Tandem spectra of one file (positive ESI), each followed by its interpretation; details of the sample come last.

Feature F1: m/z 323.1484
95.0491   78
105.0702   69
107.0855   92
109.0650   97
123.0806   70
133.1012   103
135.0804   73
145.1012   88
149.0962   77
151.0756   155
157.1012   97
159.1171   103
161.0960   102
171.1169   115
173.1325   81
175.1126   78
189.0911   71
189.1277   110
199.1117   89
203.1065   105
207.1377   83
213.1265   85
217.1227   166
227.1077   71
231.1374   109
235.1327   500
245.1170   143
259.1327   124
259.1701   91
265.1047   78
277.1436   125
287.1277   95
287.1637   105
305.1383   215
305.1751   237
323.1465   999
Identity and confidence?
Neutral losses: H2O to 305.1383, CH2O2 to 277.1436, CH2O2 + H2O to 259.1327, C6H10O5 to 161.0960. Small ions: 173.1325 C13H17+, 171.1169 C13H15+, 159.1171 C12H15+, 157.1012 C12H13+, 151.0756 C9H11O2+, 149.0962 C10H13O+, 145.1012 C11H13+, 135.0804 C9H11O+, 133.1012 C10H13+, 123.0806 C8H11O+, 109.0650 C7H9O+, 107.0855 C8H11+, 105.0702 C8H9+, 95.0491 C6H7O+. RT 379 s.

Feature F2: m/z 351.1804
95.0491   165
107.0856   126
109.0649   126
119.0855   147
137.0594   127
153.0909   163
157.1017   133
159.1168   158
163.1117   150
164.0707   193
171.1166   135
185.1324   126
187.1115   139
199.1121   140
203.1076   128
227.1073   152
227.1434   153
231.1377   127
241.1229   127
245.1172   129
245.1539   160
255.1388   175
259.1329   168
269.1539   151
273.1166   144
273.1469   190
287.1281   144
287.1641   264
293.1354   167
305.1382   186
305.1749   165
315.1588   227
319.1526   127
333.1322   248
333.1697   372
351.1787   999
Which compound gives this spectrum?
Likely formula C19H26O6 ([M+H]+, ion C19H27O6+). (p = 0.86). RT 380 s.
Annotated peaks: 351.1787 = C19H27O6+ precursor; 333.1697 = C19H25O5+ (H2O lost); 315.1588 = C19H23O4+ (2 H2O lost); 305.1749 = C18H25O4+ (CH2O2 lost); 305.1382 = C17H21O5+ (C2H6O lost); 287.1641 = C18H23O3+ (CH2O2 + H2O lost); 287.1281 = C17H19O4+ (C2H8O2 lost); 269.1539 = C18H21O2+ (CH6O4 lost); 259.1329 = C16H19O3+ (C3H8O3 lost); 255.1388 = C17H19O2+ (C2H8O4 lost); 245.1539 = C16H21O2+; 245.1172 = C15H17O3+; 241.1229 = C16H17O2+; 231.1377 = C15H19O2+; 227.1434 = C16H19O+; 203.1076 = C13H15O2+; 199.1121 = C14H15O+; 187.1115 = C13H15O+; 185.1324 = C14H17+; 171.1166 = C13H15+; 163.1117 = C11H15O+; 159.1168 = C12H15+; 157.1017 = C12H13+; 153.0909 = C9H13O2+; 137.0594 = C8H9O2+; 119.0855 = C9H11+; 109.0649 = C7H9O+; 107.0856 = C8H11+; 95.0491 = C6H7O+

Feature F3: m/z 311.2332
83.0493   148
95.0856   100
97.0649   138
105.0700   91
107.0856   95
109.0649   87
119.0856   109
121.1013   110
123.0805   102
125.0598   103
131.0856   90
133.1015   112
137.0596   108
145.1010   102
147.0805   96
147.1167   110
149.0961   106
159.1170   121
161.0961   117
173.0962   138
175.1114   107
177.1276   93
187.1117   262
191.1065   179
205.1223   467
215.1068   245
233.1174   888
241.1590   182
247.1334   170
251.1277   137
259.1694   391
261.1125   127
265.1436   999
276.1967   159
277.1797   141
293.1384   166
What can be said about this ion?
Tentative composition C17H31N2O3+. Much of the strong signal is not assigned to this ion. RT 380 s.

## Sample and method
Source given for the study: environmental samples
Mass spectrometer: Q Exactive
Setting: dark incubation experiment
Material: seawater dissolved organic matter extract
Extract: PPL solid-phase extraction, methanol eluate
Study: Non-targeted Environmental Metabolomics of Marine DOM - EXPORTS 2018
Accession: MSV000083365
